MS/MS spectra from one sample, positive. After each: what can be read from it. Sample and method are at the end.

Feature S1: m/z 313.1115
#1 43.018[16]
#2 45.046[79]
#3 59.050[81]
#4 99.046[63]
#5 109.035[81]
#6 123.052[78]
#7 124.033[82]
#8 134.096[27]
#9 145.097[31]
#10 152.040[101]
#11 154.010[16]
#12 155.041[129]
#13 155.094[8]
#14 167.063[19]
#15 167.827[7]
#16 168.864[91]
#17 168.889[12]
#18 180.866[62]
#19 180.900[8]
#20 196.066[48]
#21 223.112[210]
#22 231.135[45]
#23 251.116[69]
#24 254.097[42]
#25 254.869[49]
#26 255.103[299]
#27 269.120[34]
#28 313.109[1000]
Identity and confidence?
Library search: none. No formula scored well. Fragments with one fitting formula: 134.096 C9H12N+, 43.018 C2H3O+. It comes off at 42.2 min.

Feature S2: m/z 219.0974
#1 44.051[844]
#2 47.923[51]
#3 70.067[190]
#4 84.045[1000] (C4H6NO+)
#5 90.055[440] (C3H8NO2+)
#6 102.056[187]
#7 128.070[103] (C6H10NO2+)
#8 130.049[136]
#9 135.079[59]
#10 155.081[78] (C7H11N2O2+)
#11 156.064[465] (C7H10NO3+)
#12 158.097[181]
#13 161.132[53]
#14 178.122[65]
#15 202.069[44]
#16 202.080[15]
Annotation?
Likely CC(NC(=O)CCC(N)C(=O)O)C(=O)O (C8H14N2O5, [M+H]+). Class: Carboxylic acids and derivatives. This scan alone may not settle the call. (p = 0.76). It comes off at 42.2 min.
Possible structures for C8H14N2O5 [M+H]+ (probability): CC(NC(=O)CCC(N)C(=O)O)C(=O)O (0.76); something else (0.24)

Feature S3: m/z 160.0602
#1 42.034[820] (C2H4N+)
#2 42.064[47]
#3 45.034[486] (C2H5O+)
#4 45.059[24]
#5 46.066[70] (C2H8N+)
#6 56.050[593] (C3H6N+)
#7 74.059[490] (C3H8NO+)
#8 86.059[795]
#9 86.094[28]
#10 88.040[1000]
#11 88.078[16]
Which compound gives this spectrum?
Likely formula C6H9NO4 ([M+H]+, ion C6H10NO4+). Class: Carboxylic acids and derivatives. (p = 0.92). It comes off at 42.4 min.
Possible structures (probability): 2-(2-oxomorpholin-4-yl)acetic acid, O=C(O)CN1CCOC(=O)C1 as [M+H]+ (0.16); N-(2-hydroxyethyl)iminodiacetic acid, O=C(O)CN(CCO)CC(=O)O as [M+H-H2O]+ (0.16); 4-(2-hydroxyethyl)morpholine-2,5-dione, O=C1CN(CCO)C(=O)CO1 as [M+H]+ (0.07); something else (0.61)

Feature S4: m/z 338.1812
#1 45.046[182]
#2 57.034[143] (C3H5O+)
#3 57.070[612] (C4H9+)
#4 67.053[131]
#5 69.068[160]
#6 70.064[438] (C4H8N+)
#7 81.071[266]
#8 83.086[730] (C6H11+)
#9 85.100[293]
#10 95.086[120] (C7H11+)
#11 97.065[276] (C6H9O+)
#12 97.102[468]
#13 109.101[201] (C8H13+)
#14 111.116[403] (C8H15+)
#15 121.102[220]
#16 123.115[117]
#17 125.095[119] (C8H13O+)
#18 125.132[207] (C9H17+)
#19 135.114[312]
#20 136.075[410] (C8H10NO+)
#21 137.094[146] (C7H11N3+•)
#22 149.131[251]
#23 158.090[197]
#24 175.117[792]
#25 275.152[154]
#26 279.137[127]
#27 321.154[179] (C15H21N4O4+)
#28 338.182[1000] (C15H24N5O4+ (precursor))
Identity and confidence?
Likely formula C15H23N5O4 ([M+H]+, ion C15H24N5O4+). (p = 0.89). It comes off at 42.7 min.
Possible structures for C15H23N5O4 [M+H]+ (probability): Kyotorphin, N=C(N)NCCCC(NC(=O)C(N)Cc1ccc(O)cc1)C(=O)O (0.47); Arginyltyrosine, N=C(N)NCCCC(N)C(=O)NC(Cc1ccc(O)cc1)C(=O)O (0.08); something else (0.45)

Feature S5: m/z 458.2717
#1 45.046[256]
#2 89.059[48] (C4H9O2+)
#3 113.058[18]
#4 115.084[28]
#5 119.086[47] (C9H11+)
#6 129.094[15]
#7 135.077[24] (C4H11N2O3+)
#8 150.053[18]
#9 169.137[10]
#10 209.105[38] (C11H15NO3+•)
#11 215.138[166] (C10H19N2O3+)
#12 216.141[38]
#13 227.111[162]
#14 228.115[16]
#15 243.072[40] (C8H11N4O5+)
#16 244.137[108]
#17 303.009[14]
#18 328.116[13]
#19 354.215[20]
#20 359.203[47] (C14H27N6O5+)
#21 361.019[10]
#22 376.826[24]
#23 390.447[9]
#24 415.213[10]
#25 428.258[19]
#26 440.268[52]
#27 456.023[14]
#28 458.272[1000] (C19H36N7O6+ (precursor))
What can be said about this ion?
Likely formula C19H35N7O6 ([M+H]+, ion C19H36N7O6+). Class: Polypeptides. (p = 0.92). It comes off at 42.8 min.
Possible structures for C19H35N7O6 [M+H]+ (probability): CC(C)C(NC(=O)C1CCCN1C(=O)C(CCCNC(=N)N)NC(=O)C(N)CO)C(=O)O (in silico) (0.16); something else (0.84)

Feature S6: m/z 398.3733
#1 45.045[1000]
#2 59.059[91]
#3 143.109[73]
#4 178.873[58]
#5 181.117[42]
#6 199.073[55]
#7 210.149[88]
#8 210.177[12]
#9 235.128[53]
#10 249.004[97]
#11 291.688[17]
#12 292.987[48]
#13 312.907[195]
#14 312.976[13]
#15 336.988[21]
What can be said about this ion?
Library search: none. Candidate ion formulas, none certain: C23H48N3O2+ (score 0.24, explains 43%). Fragments with one fitting formula: 59.059 C2H7N2+. It comes off at 43.0 min.

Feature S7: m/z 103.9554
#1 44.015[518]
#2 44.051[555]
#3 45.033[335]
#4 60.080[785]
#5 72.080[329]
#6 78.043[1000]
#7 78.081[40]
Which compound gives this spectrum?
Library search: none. No formula scored well. It comes off at 43.0 min.

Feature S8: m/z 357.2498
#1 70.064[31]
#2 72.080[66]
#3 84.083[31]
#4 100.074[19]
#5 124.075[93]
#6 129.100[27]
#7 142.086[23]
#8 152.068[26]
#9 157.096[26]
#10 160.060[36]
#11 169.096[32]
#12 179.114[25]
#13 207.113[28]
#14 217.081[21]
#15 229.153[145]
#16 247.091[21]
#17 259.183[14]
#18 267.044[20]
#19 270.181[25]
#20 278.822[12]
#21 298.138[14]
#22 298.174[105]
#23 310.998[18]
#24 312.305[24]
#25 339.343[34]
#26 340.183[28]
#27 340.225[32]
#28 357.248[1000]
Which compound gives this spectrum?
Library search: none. No formula scored well. Fragments with one fitting formula: 142.086 C7H12NO2+, 72.080 C4H10N+. It comes off at 43.2 min.

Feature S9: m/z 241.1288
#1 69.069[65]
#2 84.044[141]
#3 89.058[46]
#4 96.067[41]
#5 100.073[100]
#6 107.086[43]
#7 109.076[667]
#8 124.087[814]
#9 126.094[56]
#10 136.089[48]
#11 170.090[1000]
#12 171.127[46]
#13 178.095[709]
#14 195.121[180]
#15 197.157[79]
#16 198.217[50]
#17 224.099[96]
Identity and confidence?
The ion is C10H17N4O3+. It comes off at 43.3 min.

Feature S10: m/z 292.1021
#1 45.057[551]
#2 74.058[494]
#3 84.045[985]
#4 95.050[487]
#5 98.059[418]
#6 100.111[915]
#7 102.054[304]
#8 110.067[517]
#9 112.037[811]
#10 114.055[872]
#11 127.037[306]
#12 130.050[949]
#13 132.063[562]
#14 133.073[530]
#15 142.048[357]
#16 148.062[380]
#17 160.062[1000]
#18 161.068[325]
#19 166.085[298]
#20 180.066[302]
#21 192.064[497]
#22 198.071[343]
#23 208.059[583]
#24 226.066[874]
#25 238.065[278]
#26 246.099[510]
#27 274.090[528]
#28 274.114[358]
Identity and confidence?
Best ion formula, uncertain: C11H18NO8+. It comes off at 43.7 min.

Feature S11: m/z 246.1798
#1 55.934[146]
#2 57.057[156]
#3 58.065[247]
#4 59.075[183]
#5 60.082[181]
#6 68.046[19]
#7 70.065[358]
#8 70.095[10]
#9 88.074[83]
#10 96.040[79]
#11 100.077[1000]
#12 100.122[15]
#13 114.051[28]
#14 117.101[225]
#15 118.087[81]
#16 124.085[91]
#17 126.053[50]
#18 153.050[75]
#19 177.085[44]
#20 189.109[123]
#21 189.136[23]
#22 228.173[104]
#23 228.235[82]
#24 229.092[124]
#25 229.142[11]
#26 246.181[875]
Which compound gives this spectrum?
Best ion formula, uncertain: C11H24N3O3+. This scan alone may not settle the call. It comes off at 43.9 min.

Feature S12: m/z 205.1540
#1 43.019[326] (C2H3O+)
#2 54.033[21]
#3 55.055[196] (C4H7+)
#4 56.049[127] (C3H6N+)
#5 57.069[165] (C4H9+)
#6 60.081[1000] (C3H10N+)
#7 72.043[189]
#8 72.080[130] (C4H10N+)
#9 83.048[545] (C5H7O+)
#10 100.076[722] (C5H10NO+)
#11 110.060[61] (C6H8NO+)
#12 122.103[61]
#13 128.070[272] (C6H10NO2+)
#14 130.123[208] (C7H16NO+)
#15 136.036[58]
#16 143.153[235]
#17 146.079[310]
#18 147.078[52]
#19 185.073[246]
#20 205.152[249] (C9H21N2O3+ (precursor))
Which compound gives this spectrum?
The ion is C9H21N2O3+. Class: Carboxylic acids and derivatives. This scan alone may not settle the call. (p = 0.96). It comes off at 44.0 min.
Possible structures for C9H20N2O3 [M+H]+ (probability): 3-Hydroxy-N6,N6,N6-trimethyl-lysine, C[N+](C)(C)CCCC(O)C(N)C(=O)[O-] (0.34); something else (0.66)

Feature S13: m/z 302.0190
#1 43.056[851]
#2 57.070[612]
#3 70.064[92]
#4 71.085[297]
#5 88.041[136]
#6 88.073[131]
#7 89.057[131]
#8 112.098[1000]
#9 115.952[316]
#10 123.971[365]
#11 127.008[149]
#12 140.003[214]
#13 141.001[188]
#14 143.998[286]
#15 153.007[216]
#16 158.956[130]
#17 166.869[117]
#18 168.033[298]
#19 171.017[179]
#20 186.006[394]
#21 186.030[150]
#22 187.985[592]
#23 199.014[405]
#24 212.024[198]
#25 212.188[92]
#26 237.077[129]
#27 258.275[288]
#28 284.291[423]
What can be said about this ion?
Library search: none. No formula scored well. Fragments with one fitting formula: 71.085 C5H11+, 57.070 C4H9+. It comes off at 44.2 min.

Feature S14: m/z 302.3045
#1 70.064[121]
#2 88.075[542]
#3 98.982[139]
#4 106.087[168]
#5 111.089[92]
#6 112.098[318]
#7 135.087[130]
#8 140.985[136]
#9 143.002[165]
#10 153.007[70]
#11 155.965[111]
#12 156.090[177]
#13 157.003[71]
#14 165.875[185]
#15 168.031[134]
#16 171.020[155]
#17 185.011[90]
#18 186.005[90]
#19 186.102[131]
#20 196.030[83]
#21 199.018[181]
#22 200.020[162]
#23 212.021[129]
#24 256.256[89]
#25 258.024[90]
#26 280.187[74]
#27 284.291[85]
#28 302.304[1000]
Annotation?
Best ion formula, uncertain: C18H40NO2+. Much of the strong signal is not assigned to this ion. It comes off at 45.2 min.

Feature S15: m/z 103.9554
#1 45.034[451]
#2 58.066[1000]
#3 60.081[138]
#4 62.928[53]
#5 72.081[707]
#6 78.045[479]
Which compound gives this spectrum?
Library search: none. No formula scored well. It comes off at 45.4 min.

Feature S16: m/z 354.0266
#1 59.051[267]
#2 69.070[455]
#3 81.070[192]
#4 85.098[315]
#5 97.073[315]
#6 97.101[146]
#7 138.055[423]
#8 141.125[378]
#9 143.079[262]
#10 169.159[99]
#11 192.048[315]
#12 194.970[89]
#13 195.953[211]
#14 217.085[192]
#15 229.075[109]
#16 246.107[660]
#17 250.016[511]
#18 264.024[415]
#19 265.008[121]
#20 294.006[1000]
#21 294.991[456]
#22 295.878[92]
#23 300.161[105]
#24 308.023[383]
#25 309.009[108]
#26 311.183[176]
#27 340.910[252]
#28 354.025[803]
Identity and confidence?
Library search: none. No formula scored well. Precursor loses C2H4O2 to 294.006. Fragments with one fitting formula: 97.101 C7H13+, 81.070 C6H9+, 69.070 C5H9+. It comes off at 45.7 min.

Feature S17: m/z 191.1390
#1 55.016[19]
#2 56.049[37]
#3 58.067[103]
#4 84.080[1000] (C5H10N+)
#5 84.114[20]
#6 107.085[21]
#7 108.060[28]
#8 119.085[144]
#9 119.117[11]
#10 128.102[72]
#11 130.087[190] (C6H12NO2+)
#12 133.076[44]
#13 147.044[57]
#14 173.063[16]
Annotation?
[M+H]+ of C8H18N2O3; best candidate, uncertain: 2-amino-6-(2-hydroxyethylamino)hexanoic acid, NC(CCCCNCCO)C(=O)O. Class: Carboxylic acids and derivatives. This scan alone may not settle the call. (p = 0.70). It comes off at 45.7 min.
Possible structures for C8H18N2O3 [M+H]+ (probability): 2-amino-6-(2-hydroxyethylamino)hexanoic acid, NC(CCCCNCCO)C(=O)O (0.70); something else (0.30)

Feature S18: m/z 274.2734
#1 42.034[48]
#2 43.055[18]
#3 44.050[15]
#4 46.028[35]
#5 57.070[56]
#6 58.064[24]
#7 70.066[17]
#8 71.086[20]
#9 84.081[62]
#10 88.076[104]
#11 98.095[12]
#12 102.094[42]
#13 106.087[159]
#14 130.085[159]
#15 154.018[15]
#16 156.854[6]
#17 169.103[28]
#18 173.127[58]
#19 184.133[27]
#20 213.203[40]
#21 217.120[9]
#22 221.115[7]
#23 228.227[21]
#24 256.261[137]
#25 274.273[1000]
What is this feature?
The ion is C16H36NO2+. It comes off at 45.8 min.

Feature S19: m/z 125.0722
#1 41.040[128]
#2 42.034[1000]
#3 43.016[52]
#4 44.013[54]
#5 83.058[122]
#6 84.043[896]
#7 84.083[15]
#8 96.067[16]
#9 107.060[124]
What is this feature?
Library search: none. No formula scored well. Fragments with one fitting formula: 42.034 C2H4N+. It comes off at 46.1 min.

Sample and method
Source: Homo sapiens
MS platform: 6545 Q-TOF LC/MS
Dose: 5 uL injection
Dataset: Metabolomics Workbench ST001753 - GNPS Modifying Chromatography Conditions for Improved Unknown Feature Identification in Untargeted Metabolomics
